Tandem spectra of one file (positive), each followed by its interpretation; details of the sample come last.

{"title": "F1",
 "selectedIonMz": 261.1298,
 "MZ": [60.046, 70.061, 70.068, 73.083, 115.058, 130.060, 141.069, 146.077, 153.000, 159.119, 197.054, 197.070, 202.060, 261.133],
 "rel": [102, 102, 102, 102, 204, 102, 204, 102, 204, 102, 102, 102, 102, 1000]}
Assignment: Ion formula C10H22NaO6+; adduct and structure open. Another ion of the same compound would help confirm this. RT 0.9 min.

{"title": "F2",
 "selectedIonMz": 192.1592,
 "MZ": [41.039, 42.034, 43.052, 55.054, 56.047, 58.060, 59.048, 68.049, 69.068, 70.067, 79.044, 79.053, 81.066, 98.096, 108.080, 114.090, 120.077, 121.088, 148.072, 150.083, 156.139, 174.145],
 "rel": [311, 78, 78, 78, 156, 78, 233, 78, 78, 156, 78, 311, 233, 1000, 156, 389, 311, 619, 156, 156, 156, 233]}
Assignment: Tentatively Triisopropanolamine, CC(O)CN(CC(C)O)CC(C)O (C9H21NO3, [M+H]+). (p = 0.56). RT 0.9 min.
Peak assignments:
  156.139 C9H18NO+ (2 H2O lost)
  114.090 C6H12NO+ (C3H10O2 lost)
  108.080 C7H10N+ (C2H12O3 lost)
  98.096 C6H12N+ (C3H10O3 lost)
  79.053 C6H7+
  69.068 C5H9+
  68.049 C4H6N+
  59.048 C3H7O+
  55.054 C4H7+
  42.034 C2H4N+
  41.039 C3H5+
Structure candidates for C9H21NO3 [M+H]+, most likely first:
  Triisopropanolamine, CC(O)CN(CC(C)O)CC(C)O (0.56)
  1-[2-hydroxypropyl(2-methoxyethyl)amino]propan-2-ol, COCCN(CC(C)O)CC(C)O (0.04)
  other (0.40)

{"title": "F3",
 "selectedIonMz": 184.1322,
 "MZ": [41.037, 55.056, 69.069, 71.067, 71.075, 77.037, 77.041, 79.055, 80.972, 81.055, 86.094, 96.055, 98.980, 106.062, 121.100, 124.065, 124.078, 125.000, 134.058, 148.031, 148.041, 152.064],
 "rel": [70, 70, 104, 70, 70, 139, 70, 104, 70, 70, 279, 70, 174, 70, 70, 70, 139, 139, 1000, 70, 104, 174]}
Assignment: Best ion formula, uncertain: C10H18NO2+. A better scan would help confirm this. Some main peaks are unassigned, so the spectrum may be mixed. RT 1.0 min.

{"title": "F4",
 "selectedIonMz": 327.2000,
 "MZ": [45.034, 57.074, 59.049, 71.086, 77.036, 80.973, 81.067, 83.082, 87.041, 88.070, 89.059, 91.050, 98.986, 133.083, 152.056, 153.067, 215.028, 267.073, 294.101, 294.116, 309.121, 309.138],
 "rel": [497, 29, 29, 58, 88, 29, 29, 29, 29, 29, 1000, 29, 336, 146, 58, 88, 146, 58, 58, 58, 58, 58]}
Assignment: Tentatively heptaethylene glycol, OCCOCCOCCOCCOCCOCCOCCO (C14H30O8, [M+H]+). Another ion of the same compound would help confirm this. (p = 0.55). RT 0.9 min.
Peak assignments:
  89.059 C4H9O2+
  71.086 C5H11+
  45.034 C2H5O+

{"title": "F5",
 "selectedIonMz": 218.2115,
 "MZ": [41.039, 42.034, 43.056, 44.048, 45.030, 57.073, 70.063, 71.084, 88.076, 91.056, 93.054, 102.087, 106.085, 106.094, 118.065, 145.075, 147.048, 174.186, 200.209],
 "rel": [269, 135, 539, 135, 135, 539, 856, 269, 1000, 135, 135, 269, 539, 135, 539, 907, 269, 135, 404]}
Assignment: By mass alone: 174.186 C10H24NO+, 106.085 C4H12NO2+, 88.076 C4H10NO+, 71.084 C5H11+. RT 1.0 min.

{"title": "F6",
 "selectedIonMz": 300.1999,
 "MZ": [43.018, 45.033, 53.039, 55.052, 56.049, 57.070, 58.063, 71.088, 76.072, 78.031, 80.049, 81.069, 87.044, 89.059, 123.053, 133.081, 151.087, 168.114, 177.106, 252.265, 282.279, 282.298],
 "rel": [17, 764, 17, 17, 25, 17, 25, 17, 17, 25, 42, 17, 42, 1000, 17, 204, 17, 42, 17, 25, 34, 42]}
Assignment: [M+NH4]+ of C12H26O7, probably Hexaethylene glycol, OCCOCCOCCOCCOCCOCCO. (p = 0.89). RT 0.9 min.
Peak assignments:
  89.059 C4H9O2+ (piece *CCOCCO)
  87.044 C4H7O2+
  45.033 C2H5O+
Structure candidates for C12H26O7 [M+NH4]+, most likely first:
  Hexaethylene glycol, OCCOCCOCCOCCOCCOCCO (0.89)
  other (0.11)

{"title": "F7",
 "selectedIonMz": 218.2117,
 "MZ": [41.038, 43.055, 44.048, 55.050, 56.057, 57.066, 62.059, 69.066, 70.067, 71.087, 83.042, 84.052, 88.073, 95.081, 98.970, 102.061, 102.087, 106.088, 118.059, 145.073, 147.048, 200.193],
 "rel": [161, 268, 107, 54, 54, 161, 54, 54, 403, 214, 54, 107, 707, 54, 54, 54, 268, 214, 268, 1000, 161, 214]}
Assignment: Best ion formula, uncertain: C12H28NO2+. A better scan would help confirm this. Some main peaks are unassigned, so the spectrum may be mixed. RT 0.9 min.

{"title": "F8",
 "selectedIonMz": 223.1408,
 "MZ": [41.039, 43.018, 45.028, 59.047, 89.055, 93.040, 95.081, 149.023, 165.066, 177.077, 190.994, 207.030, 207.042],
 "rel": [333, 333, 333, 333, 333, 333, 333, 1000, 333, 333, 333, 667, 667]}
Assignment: Ion formula C10H20N2NaO2+; adduct and structure open. Another ion of the same compound would help confirm this. Some main peaks are unassigned, so the spectrum may be mixed. RT 0.9 min.

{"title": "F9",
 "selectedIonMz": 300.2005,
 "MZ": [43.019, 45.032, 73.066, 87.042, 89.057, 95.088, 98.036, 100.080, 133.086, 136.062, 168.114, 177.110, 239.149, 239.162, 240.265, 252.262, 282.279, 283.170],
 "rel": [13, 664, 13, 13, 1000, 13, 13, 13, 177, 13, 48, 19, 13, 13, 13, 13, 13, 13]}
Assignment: Ion formula C12H30NO7+; adduct and structure open. Some main peaks are unassigned, so the spectrum may be mixed. RT 1.0 min.

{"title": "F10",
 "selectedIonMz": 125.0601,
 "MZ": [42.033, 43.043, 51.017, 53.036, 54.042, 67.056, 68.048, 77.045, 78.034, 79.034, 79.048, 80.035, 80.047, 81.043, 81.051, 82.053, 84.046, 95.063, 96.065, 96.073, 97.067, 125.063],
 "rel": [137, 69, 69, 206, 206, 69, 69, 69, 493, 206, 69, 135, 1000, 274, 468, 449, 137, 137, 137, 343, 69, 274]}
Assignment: By mass alone: 84.046 C4H6NO+, 78.034 C5H4N+. RT 1.0 min.

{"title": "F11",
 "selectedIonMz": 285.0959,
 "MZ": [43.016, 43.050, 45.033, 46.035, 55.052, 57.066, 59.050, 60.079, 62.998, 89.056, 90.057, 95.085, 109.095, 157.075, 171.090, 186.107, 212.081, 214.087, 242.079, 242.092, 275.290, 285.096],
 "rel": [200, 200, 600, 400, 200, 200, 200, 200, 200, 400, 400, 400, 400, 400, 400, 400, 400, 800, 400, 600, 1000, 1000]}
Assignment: Losses from the precursor: HNCO to 242.092. By mass alone: 59.050 C3H7O+, 45.033 C2H5O+. The spectrum may be mixed. RT 0.9 min.

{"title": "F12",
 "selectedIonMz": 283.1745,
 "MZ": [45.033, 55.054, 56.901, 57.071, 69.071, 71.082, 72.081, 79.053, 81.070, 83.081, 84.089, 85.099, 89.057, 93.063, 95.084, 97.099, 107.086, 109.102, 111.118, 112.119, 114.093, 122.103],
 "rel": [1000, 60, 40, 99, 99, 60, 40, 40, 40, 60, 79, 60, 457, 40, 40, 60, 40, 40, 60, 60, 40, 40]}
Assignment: Tentatively Hexaethylene glycol, OCCOCCOCCOCCOCCOCCO (C12H26O7, [M+H]+). (p = 0.56). RT 0.9 min.
Peak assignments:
  111.118 C8H15+
  69.071 C5H9+
  57.071 C4H9+
  55.054 C4H7+
  45.033 C2H5O+
Structure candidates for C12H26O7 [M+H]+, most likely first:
  Hexaethylene glycol, OCCOCCOCCOCCOCCOCCO (0.56)
  other (0.44)

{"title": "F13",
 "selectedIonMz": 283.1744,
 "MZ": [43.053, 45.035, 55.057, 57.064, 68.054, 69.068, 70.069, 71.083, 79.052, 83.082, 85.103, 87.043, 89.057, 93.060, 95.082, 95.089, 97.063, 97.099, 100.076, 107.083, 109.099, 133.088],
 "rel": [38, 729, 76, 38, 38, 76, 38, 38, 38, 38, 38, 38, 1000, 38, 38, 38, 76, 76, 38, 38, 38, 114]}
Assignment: Ion formula C12H27O7+; adduct and structure open. A better scan would help confirm this. Some main peaks are unassigned, so the spectrum may be mixed. RT 0.9 min.

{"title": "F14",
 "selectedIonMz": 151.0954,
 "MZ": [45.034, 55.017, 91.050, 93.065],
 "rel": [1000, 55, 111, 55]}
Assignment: Tentatively Triethylene glycol, OCCOCCOCCO (C6H14O4, [M+H]+). (p = 0.55). RT 0.9 min.
Peak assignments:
  55.017 C3H3O+ (C3H12O3 lost)
  45.034 C2H5O+
Structure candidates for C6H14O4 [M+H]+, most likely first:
  Triethylene glycol, OCCOCCOCCO (0.55)
  other (0.45)

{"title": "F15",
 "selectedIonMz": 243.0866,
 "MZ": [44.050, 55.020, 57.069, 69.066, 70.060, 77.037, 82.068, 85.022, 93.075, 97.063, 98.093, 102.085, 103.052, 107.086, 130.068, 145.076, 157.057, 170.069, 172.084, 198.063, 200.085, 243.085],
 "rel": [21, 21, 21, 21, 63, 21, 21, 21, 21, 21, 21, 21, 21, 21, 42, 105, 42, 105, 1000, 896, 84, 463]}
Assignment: Best ion formula, uncertain: C12H11N4O2+. A better scan would help confirm this. Some main peaks are unassigned, so the spectrum may be mixed. RT 0.9 min.

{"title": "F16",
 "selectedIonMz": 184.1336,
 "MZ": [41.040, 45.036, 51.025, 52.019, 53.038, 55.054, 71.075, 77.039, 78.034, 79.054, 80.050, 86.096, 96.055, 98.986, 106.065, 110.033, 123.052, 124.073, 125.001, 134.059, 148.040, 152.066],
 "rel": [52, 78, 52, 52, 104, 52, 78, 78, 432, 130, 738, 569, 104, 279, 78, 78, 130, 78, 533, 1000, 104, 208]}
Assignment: Likely formula C10H18NO2 ([M]+, ion C10H18NO2+). Some main peaks are unassigned, so the spectrum may be mixed. RT 1.0 min.

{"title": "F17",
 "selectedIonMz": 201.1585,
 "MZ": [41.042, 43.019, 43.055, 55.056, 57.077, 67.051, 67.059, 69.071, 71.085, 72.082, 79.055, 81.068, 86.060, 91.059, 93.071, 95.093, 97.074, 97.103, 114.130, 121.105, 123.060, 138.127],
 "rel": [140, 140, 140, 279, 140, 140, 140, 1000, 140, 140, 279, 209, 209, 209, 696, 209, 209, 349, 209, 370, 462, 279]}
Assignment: Best ion formula, uncertain: C10H21N2O2+. Another ion of the same compound would help confirm this. RT 0.9 min.

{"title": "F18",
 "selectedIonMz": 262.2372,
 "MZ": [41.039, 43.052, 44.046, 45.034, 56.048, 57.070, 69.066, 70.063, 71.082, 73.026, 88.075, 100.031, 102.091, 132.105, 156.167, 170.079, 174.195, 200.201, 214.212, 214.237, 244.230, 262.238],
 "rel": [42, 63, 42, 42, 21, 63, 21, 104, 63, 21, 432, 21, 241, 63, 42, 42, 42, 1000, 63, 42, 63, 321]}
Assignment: Tentatively 2-[2-(2-hydroxyethoxy)ethyl-octylamino]ethanol, CCCCCCCCN(CCO)CCOCCO (C14H31NO3, [M+H]+). Likely class: Organonitrogen compounds. (p = 0.68). RT 0.9 min.
Peak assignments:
  262.238 C14H32NO3+ precursor
  200.201 C12H26NO+ (C2H6O2 lost)
  102.091 C5H12NO+
  88.075 C4H10NO+
  57.070 C4H9+
  45.034 C2H5O+
  41.039 C3H5+
Structure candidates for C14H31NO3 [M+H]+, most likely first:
  2-[2-(2-hydroxyethoxy)ethyl-octylamino]ethanol, CCCCCCCCN(CCO)CCOCCO (0.68)
  other (0.32)

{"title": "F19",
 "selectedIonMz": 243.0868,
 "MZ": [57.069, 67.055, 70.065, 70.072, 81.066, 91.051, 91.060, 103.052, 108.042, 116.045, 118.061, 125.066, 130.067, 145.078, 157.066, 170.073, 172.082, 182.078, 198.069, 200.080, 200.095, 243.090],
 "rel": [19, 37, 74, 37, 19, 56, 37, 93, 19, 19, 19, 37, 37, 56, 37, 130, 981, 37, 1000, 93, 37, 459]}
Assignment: Best ion formula, uncertain: C12H11N4O2+. A better scan would help confirm this. Some main peaks are unassigned, so the spectrum may be mixed. RT 0.9 min.

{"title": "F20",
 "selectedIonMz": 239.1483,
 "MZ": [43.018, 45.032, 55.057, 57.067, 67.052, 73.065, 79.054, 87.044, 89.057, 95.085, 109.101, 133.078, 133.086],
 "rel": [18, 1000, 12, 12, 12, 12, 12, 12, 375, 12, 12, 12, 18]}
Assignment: Tentatively pentaethylene glycol, OCCOCCOCCOCCOCCO (C10H22O6, [M+H]+). Likely class: Organooxygen compounds. (p = 0.66). RT 1.0 min.
Peak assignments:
  45.032 C2H5O+
Structure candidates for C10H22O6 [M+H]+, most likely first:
  pentaethylene glycol, OCCOCCOCCOCCOCCO (0.66)
  other (0.34)

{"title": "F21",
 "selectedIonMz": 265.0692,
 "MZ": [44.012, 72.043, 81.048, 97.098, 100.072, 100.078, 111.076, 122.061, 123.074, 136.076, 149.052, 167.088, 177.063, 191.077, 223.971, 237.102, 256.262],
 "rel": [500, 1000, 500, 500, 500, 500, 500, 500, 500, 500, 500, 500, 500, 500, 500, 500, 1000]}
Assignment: Ion formula C12H10N4NaO2+; adduct and structure open. Another ion of the same compound would help confirm this. Some main peaks are unassigned, so the spectrum may be mixed. RT 1.0 min.

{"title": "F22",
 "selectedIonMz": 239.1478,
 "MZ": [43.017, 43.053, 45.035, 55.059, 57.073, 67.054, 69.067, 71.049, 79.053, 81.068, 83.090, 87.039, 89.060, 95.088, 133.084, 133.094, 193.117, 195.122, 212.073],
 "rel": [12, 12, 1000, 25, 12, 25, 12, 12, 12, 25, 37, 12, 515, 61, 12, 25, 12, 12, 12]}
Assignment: Ion formula C10H23O6+; adduct and structure open. A better scan would help confirm this. Some main peaks are unassigned, so the spectrum may be mixed. RT 0.9 min.

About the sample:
Organism or sample type: Homo sapiens
MS platform: ABI Sciex 6600 TripleTOF
Material: Cultured cells
Strain: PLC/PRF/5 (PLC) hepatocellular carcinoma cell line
Genotype: circLARP2 knockout
Sample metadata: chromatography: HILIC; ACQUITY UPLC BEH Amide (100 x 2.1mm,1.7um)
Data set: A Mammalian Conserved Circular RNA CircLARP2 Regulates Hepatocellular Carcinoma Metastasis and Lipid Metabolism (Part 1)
